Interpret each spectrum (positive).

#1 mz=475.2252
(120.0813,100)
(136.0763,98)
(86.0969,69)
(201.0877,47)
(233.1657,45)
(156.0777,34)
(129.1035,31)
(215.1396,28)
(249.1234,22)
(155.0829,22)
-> Low-mass fragments fit 86.0969 C5H12N+. It comes off at 3.7 min.

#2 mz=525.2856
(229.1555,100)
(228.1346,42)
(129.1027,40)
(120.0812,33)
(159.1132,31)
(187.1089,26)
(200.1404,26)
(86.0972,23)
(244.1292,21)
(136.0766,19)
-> Low-mass fragments fit 136.0766 C8H10NO+, 86.0972 C5H12N+. It comes off at 3.8 min.

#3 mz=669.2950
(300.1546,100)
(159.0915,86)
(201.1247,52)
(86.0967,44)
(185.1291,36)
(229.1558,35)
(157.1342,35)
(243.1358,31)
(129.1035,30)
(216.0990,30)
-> Low-mass fragments fit 159.0915 C10H11N2+, 86.0967 C5H12N+. It comes off at 4.3 min.

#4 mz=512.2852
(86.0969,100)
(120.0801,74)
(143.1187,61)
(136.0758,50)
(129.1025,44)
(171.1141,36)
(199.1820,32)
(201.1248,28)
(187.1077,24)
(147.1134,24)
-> Low-mass fragments fit 147.1134 C6H15N2O2+, 143.1187 C7H15N2O+, 86.0969 C5H12N+. It comes off at 4.1 min.

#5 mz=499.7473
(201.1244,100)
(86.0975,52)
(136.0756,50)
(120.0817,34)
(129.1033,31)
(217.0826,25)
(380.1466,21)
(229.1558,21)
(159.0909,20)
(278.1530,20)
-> Low-mass fragments fit 86.0975 C5H12N+. It comes off at 4.1 min.

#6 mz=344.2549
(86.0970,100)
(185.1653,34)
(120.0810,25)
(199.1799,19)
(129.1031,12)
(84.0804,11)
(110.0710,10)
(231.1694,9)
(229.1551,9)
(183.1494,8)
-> Main product ions: 185.1653 C10H21N2O+, 110.0710 C5H8N3+, 86.0970 C5H12N+, 84.0804 C5H10N+. [M+H]+ of C17H33N3O4; a weak lead is Leu-Ile-Val, CCC(C)C(NC(=O)C(N)CC(C)C)C(=O)NC(C(=O)O)C(C)C or something close to it. It comes off at 3.9 min.

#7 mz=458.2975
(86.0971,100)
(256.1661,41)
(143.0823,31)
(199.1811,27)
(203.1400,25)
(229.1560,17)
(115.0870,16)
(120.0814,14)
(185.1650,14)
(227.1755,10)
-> Fragment formulas: 256.1661 C12H22N3O3+, 86.0971 C5H12N+. Likely formula C21H39N5O6 ([M+H]+, ion C21H40N5O6+). It comes off at 3.9 min.
Possible structures for C21H39N5O6 [M+H]+ (probability): 0.07 CC(C)CC(NC(=O)C(C)NC(=O)C(C)N)C(=O)NC(CC(C)C)C(=O)NC(C)C(=O)O (in silico); 0.03 CC(C)CC(NC(=O)C(C)NC(=O)C(CC(C)C)NC(=O)C(C)NC(=O)C(C)N)C(=O)O (in silico); 0.90 none of these

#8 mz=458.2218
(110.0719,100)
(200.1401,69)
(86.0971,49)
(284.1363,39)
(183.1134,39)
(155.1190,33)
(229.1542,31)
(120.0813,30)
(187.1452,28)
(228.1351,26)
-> Ranked ion formulas (unconfirmed): C23H32N5O3S+ (score 0.08, explains 96%). Low-mass fragments fit 155.1190 C8H15N2O+, 86.0971 C5H12N+. It comes off at 3.8 min.

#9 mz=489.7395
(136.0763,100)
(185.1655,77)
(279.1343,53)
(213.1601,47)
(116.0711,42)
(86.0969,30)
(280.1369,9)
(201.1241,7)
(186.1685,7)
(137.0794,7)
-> Low-mass fragments fit 116.0711 C5H10NO2+, 86.0969 C5H12N+. It comes off at 3.8 min.

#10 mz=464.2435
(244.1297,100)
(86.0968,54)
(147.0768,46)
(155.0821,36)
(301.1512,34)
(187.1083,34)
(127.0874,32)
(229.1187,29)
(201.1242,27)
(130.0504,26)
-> Low-mass fragments fit 147.0768 C5H11N2O3+, 127.0874 C6H11N2O+, 86.0968 C5H12N+. It comes off at 3.8 min.

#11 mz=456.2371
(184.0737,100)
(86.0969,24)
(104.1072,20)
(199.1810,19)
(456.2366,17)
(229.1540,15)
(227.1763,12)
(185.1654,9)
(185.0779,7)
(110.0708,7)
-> Fragments: 184.0737 C5H15NO4P+, 104.1072 C5H14NO+, 86.0969 C5H12N+. A weak lead: LPC 11:1;O2, C19H38NO9P, [M+H]+. It comes off at 4.3 min.

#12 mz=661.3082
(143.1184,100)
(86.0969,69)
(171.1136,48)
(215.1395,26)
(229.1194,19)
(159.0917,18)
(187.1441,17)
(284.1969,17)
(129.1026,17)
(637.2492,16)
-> Low-mass fragments fit 159.0917 C10H11N2+, 86.0969 C5H12N+. It comes off at 4.0 min.

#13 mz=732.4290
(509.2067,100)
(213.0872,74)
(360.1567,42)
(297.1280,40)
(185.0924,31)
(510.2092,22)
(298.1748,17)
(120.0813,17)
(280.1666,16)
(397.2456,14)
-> Assigned ions: 297.1280 C22H17O+, 280.1666 C14H22N3O3+, 213.0872 C9H13N2O4+, 185.0924 C8H13N2O3+. Best ion formula, uncertain: C36H58N7O9+. It comes off at 4.4 min.

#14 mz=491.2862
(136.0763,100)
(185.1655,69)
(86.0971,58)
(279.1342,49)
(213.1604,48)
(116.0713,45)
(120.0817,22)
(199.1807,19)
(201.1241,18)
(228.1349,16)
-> Fragment formulas: 279.1342 C14H19N2O4+, 213.1604 C11H21N2O2+, 185.1655 C10H21N2O+, 136.0763 C8H10NO+, 116.0713 C5H10NO2+, 86.0971 C5H12N+. Likely formula C25H38N4O6 ([M+H]+, ion C25H39N4O6+). It comes off at 3.8 min.

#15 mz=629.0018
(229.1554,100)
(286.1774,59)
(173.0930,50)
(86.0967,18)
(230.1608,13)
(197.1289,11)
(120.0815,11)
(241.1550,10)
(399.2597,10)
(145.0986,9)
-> Low-mass fragments fit 86.0967 C5H12N+. It comes off at 4.4 min.

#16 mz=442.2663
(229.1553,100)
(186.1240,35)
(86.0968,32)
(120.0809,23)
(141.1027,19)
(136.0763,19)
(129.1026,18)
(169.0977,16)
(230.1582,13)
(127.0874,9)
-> Likely formula C20H35N5O6 ([M+H]+, ion C20H36N5O6+). A better scan would help confirm this. It comes off at 3.7 min.
Possible structures for C20H35N5O6 [M+H]+ (probability): 0.09 CCC(C)C(NC(=O)C1CCCN1C(=O)C(NC(=O)C(N)CC(N)=O)C(C)C)C(=O)O (in silico); 0.06 CC(C)CC(NC(=O)C1CCCN1C(=O)C(NC(=O)C(N)CC(N)=O)C(C)C)C(=O)O (in silico); 0.85 none of these

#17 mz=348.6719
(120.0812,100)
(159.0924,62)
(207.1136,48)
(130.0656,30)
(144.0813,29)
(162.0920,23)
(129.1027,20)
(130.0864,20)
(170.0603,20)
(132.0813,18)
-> Low-mass fragments fit 144.0813 C10H10N+, 132.0813 C9H10N+, 130.0656 C9H8N+. It comes off at 3.7 min.

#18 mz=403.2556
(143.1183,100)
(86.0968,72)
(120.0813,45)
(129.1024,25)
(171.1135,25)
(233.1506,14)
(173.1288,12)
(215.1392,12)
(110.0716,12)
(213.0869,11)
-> Likely formula C18H34N4O6 ([M+H]+, ion C18H35N4O6+). It comes off at 3.7 min.

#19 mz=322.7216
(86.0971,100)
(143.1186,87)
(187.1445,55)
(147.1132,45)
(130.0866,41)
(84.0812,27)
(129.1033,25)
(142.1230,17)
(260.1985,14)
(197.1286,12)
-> Low-mass fragments fit 86.0971 C5H12N+, 84.0812 C5H10N+. It comes off at 3.8 min.

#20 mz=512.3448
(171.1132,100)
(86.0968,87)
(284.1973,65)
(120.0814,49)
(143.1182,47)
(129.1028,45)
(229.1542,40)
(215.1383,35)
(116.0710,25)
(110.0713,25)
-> Fragment formulas: 284.1973 C14H26N3O3+, 171.1132 C8H15N2O2+, 86.0968 C5H12N+. Likely formula C25H45N5O6 ([M+H]+, ion C25H46N5O6+). It comes off at 4.2 min.

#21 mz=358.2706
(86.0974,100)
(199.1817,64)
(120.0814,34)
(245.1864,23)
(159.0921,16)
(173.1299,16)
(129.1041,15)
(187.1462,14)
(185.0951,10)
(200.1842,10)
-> Assigned ions: 245.1864 C12H25N2O3+, 199.1817 C11H23N2O+, 173.1299 C8H17N2O2+, 159.0921 C10H11N2+, 86.0974 C5H12N+. [M+H]+ of C18H35N3O4; a weak lead is Leu-Leu-Ile, CCC(C)C(NC(=O)C(CC(C)C)NC(=O)C(N)CC(C)C)C(=O)O or something close to it. It comes off at 4.2 min.
Possible structures for C18H35N3O4 [M+H]+ (probability): 0.13 Leu-leu-leu, CC(C)CC(N)C(=O)NC(CC(C)C)C(=O)NC(CC(C)C)C(=O)O; 0.04 Leu-Leu-Ile, CCC(C)C(NC(=O)C(CC(C)C)NC(=O)C(N)CC(C)C)C(=O)O; 0.03 Ile-Ile-Ile, CCC(C)C(N)C(=O)NC(C(=O)NC(C(=O)O)C(C)CC)C(C)CC; 0.80 none of these

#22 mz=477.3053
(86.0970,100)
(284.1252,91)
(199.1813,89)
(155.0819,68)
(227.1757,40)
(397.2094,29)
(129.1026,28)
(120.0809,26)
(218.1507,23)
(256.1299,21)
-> Low-mass fragments fit 86.0970 C5H12N+. It comes off at 4.0 min.

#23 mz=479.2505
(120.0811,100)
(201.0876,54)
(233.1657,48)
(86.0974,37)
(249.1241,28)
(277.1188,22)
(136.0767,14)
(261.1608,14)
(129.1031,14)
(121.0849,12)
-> Fragments: 233.1657 C14H21N2O+, 201.0876 C8H13N2O4+, 86.0974 C5H12N+. [M+H]+ of C23H34N4O7; a weak lead is Glu-Leu-Phe-Ala, CC(C)CC(NC(=O)C(N)CCC(=O)O)C(=O)NC(Cc1ccccc1)C(=O)NC(C)C(=O)O or something close to it. It comes off at 3.7 min.

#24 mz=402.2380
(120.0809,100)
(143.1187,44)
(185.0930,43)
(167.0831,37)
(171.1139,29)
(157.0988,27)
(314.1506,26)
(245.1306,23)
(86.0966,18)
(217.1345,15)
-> Low-mass fragments fit 143.1187 C7H15N2O+, 86.0966 C5H12N+. It comes off at 4.4 min.

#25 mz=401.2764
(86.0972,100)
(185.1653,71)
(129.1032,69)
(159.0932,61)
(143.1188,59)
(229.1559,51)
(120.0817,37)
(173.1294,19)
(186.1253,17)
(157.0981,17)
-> Main product ions: 229.1559 C11H21N2O3+, 185.1653 C10H21N2O+, 173.1294 C8H17N2O2+, 159.0932 C10H11N2+, 143.1188 C7H15N2O+, 86.0972 C5H12N+. Likely formula C19H36N4O5 ([M+H]+, ion C19H37N4O5+). It comes off at 4.0 min.

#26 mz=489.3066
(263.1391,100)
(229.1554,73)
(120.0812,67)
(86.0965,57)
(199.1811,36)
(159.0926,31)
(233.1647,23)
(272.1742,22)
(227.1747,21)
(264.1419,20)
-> Main product ions: 263.1391 C14H19N2O3+, 229.1554 C11H21N2O3+, 199.1811 C11H23N2O+, 86.0965 C5H12N+. Likely formula C26H40N4O5 ([M+H]+, ion C26H41N4O5+). It comes off at 4.4 min.

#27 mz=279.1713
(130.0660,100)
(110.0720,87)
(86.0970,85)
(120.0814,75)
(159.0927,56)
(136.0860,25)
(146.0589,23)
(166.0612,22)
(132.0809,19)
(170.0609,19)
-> Assigned ions: 159.0927 C10H11N2+, 130.0660 C9H8N+, 86.0970 C5H12N+. Likely formula C15H22N2O3 ([M+H]+, ion C15H23N2O3+). It comes off at 3.8 min.

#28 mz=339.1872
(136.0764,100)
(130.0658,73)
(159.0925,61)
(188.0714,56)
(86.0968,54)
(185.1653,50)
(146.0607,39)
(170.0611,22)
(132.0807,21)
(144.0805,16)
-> Low-mass fragments fit 159.0925 C10H11N2+, 136.0764 C8H10NO+, 130.0658 C9H8N+. It comes off at 4.3 min.

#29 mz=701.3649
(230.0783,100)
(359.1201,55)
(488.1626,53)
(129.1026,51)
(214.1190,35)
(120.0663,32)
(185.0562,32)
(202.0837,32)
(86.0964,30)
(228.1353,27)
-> Low-mass fragments fit 86.0964 C5H12N+. It comes off at 4.1 min.

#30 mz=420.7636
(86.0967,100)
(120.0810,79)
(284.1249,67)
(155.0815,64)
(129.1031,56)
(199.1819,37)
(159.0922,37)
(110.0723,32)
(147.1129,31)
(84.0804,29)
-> Low-mass fragments fit 159.0922 C10H11N2+, 147.1129 C6H15N2O2+, 86.0967 C5H12N+. It comes off at 3.7 min.

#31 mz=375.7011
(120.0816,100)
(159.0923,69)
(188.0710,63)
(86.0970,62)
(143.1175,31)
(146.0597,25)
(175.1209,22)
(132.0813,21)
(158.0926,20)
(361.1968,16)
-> Low-mass fragments fit 159.0923 C10H11N2+, 132.0813 C9H10N+, 86.0970 C5H12N+. It comes off at 4.0 min.

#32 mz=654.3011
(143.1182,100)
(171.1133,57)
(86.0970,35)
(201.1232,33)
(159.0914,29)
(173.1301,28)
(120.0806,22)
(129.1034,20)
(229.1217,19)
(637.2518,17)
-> Low-mass fragments fit 159.0914 C10H11N2+, 86.0970 C5H12N+. It comes off at 3.9 min.

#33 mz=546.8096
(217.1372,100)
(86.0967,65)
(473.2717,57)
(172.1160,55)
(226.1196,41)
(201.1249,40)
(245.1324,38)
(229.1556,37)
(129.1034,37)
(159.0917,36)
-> Low-mass fragments fit 159.0917 C10H11N2+, 86.0967 C5H12N+. It comes off at 3.9 min.

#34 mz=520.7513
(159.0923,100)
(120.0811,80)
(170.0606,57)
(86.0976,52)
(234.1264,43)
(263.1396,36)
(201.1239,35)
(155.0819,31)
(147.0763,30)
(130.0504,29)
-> Low-mass fragments fit 159.0923 C10H11N2+, 147.0763 C5H11N2O3+, 86.0976 C5H12N+. It comes off at 4.0 min.

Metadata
Sample origin: Kyphosus
MS platform: maXis
Preparation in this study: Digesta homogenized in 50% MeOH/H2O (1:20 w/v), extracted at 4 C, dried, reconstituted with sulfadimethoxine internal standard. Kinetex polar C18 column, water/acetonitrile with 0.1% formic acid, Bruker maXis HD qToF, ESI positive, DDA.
This injection: gut section: pyloric caeca; extract: 50% MeOH/H2O; material: gut digesta; method: polar C18, ESI positive, DDA, maXis HD
Project: Fishgut Samples from Kona June 2019
Keywords: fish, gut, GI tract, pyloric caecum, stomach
